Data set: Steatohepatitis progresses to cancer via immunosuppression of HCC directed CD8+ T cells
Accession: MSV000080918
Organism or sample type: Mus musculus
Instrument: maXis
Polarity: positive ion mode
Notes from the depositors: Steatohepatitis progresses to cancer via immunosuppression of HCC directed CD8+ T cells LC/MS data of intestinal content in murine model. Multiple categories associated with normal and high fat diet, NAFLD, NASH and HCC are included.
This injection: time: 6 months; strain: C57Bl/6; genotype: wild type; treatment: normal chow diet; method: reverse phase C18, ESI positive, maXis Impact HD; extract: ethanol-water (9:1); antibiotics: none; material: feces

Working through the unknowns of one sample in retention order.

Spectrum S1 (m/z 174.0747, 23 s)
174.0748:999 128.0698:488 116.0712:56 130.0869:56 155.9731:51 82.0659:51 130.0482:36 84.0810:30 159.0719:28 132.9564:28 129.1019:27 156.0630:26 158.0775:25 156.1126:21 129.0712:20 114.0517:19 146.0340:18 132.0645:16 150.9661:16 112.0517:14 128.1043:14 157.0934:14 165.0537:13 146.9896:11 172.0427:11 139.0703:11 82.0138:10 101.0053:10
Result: Likely formula C7H11NO4 ([M+H]+, ion C7H12NO4+).
Candidates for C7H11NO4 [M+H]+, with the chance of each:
  ACPD, NC1(C(=O)O)CCC(C(=O)O)C1: 0.22
  other: 0.78
Annotated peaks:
  m/z 84.0810 C5H10N+
  m/z 128.0698 C6H10NO2+
  m/z 130.0482 C5H8NO3+
  m/z 174.0748 C7H12NO4+ (precursor)

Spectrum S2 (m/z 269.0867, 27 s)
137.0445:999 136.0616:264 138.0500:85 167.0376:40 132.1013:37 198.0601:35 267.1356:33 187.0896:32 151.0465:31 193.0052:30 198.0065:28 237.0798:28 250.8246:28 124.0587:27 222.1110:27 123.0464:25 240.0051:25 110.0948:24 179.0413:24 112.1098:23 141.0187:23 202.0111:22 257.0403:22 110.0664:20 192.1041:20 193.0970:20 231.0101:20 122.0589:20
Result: [M+H]+ of C10H12N4O5, probably Inosine, O=c1nc[nH]c2c1ncn2C1OC(CO)C(O)C1O.
Candidates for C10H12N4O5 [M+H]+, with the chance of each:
  Inosine, O=c1nc[nH]c2c1ncn2C1OC(CO)C(O)C1O: 0.86
  other: 0.14
Annotated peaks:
  m/z 136.0616 C7H8N2O+•
  m/z 137.0445 C5H5N4O+ from *n1cnc2c(=O)nc[nH]c21

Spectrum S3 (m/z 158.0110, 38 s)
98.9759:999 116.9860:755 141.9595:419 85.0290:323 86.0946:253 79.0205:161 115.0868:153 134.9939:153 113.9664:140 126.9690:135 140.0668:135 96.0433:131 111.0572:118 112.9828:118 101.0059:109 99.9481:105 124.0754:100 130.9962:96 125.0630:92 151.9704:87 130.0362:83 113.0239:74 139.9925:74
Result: Likely calcium adduct ion: CaC4H8NO3+. This scan alone may not settle the call.
